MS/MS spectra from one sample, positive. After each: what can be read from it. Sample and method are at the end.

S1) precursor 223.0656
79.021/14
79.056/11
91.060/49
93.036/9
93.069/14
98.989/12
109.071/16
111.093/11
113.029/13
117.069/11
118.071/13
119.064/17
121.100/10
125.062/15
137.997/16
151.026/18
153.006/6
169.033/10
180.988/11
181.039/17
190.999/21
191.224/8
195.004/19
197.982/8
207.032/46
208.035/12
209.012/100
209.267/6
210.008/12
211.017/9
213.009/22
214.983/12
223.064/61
Ion formula probably C9H19S3+. A better scan would help confirm this. Much of the strong signal is not assigned to this ion. It comes off at 3.0 min.

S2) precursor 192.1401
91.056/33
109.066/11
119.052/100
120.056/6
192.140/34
Composition C12H18NO+; not identified further. A better scan would help confirm this. Much of the strong signal is not assigned to this ion. It comes off at 3.0 min.

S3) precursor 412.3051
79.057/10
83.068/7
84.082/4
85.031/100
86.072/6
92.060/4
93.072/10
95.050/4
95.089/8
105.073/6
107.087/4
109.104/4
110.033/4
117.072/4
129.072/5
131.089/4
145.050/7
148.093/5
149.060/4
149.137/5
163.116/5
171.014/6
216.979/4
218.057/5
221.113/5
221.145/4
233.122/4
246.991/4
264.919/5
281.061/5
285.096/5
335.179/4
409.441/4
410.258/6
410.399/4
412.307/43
Ion formula probably C23H42NO5+. Much of the strong signal is not assigned to this ion. It comes off at 3.1 min.

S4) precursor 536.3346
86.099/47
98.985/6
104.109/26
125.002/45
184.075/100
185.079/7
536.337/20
Likely formula C26H50NO8P ([M+H]+, ion C26H51NO8P+). Class: Glycerophospholipids. It comes off at 3.1 min.
Peak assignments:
98.985 = H4O4P+
125.002 = C2H6O4P+
536.337 = precursor

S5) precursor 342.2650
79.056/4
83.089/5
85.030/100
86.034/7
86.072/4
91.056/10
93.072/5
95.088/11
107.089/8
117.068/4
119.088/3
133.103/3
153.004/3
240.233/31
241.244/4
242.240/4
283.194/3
Composition C19H36NO4+; not identified further. Much of the strong signal is not assigned to this ion. It comes off at 3.0 min.

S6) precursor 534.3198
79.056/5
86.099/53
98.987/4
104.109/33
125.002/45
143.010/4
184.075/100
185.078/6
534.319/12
Likely the lipid PC 18:2 (C26H48NO8P, [M+H]+). It comes off at 3.1 min.

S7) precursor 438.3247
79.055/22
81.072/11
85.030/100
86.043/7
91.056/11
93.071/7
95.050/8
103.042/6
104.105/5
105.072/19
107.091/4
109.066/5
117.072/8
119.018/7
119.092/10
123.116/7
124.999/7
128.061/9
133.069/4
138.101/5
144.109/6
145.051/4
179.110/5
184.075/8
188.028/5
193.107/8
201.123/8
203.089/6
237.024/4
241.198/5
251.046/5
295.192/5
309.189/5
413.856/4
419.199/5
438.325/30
By mass alone: 104.105 C5H14NO+, 93.071 C7H9+, 85.030 C4H5O2+, 79.055 C6H7+. It comes off at 3.1 min.

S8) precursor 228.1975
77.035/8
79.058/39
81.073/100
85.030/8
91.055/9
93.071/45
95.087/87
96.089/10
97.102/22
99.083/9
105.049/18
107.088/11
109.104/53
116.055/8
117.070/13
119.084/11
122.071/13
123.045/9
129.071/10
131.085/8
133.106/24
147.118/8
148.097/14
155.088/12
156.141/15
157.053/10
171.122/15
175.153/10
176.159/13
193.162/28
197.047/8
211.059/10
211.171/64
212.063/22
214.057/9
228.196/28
Composition C13H26NO2+; not identified further. Much of the strong signal is not assigned to this ion. It comes off at 3.0 min.

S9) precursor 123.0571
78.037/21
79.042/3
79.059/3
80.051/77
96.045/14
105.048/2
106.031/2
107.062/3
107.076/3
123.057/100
Mass differences fit HCN to 96.045, HNCO to 80.051. It comes off at 3.3 min.

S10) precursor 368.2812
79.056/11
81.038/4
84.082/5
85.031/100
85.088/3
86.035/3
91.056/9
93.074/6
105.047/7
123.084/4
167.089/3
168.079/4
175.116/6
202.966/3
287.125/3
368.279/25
Composition C21H38NO4+; not identified further. Much of the strong signal is not assigned to this ion. It comes off at 3.0 min.

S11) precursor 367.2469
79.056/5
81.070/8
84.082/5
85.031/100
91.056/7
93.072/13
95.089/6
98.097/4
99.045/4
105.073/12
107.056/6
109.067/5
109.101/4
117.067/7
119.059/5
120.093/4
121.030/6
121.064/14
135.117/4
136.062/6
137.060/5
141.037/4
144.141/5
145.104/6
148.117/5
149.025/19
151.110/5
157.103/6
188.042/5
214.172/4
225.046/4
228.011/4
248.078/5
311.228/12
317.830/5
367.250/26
Composition C21H35O5+; not identified further. A better scan would help confirm this. Much of the strong signal is not assigned to this ion. It comes off at 3.1 min.

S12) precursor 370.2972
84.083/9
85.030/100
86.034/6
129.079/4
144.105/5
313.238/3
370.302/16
Composition C21H40NO4+; not identified further. Much of the strong signal is not assigned to this ion. It comes off at 3.2 min.

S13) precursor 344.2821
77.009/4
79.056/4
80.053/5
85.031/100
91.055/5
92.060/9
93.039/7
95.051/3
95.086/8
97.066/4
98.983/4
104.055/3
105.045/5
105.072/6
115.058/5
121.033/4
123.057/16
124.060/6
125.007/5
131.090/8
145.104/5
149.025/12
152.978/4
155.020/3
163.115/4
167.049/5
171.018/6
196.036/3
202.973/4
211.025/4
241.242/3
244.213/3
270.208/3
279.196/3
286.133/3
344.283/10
Composition C19H38NO4+; not identified further. A better scan would help confirm this. Much of the strong signal is not assigned to this ion. It comes off at 3.1 min.

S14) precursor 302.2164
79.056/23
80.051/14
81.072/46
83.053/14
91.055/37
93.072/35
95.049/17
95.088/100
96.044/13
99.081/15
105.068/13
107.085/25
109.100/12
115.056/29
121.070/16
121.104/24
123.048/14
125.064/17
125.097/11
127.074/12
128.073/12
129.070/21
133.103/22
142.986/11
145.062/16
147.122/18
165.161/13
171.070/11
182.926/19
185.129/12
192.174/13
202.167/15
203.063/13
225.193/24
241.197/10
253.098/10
By mass alone: 91.055 C7H7+, 80.051 C5H6N+, 79.056 C6H7+. Possible markers: 91.055 (benzyl or tropylium). It comes off at 3.0 min.

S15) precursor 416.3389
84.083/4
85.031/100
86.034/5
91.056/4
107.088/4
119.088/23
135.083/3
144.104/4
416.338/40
Ion formula probably C23H46NO5+. A better scan would help confirm this. Much of the strong signal is not assigned to this ion. It comes off at 3.2 min.

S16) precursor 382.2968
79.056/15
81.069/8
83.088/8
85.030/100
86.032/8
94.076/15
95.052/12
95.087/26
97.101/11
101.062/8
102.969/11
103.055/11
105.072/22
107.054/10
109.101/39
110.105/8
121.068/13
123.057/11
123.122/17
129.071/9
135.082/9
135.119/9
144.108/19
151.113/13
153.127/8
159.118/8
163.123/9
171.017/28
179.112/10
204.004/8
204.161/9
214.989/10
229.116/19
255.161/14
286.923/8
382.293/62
Ion formula probably C22H40NO4+. Much of the strong signal is not assigned to this ion. It comes off at 3.1 min.

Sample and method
Species: Mus musculus
Acquired on: maXis
Preparation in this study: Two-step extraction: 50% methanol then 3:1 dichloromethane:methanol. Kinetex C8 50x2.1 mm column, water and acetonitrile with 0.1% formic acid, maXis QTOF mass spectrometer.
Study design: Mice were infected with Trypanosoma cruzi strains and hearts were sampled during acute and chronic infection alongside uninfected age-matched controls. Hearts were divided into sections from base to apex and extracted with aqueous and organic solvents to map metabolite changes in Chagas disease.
Material: heart tissue
Health: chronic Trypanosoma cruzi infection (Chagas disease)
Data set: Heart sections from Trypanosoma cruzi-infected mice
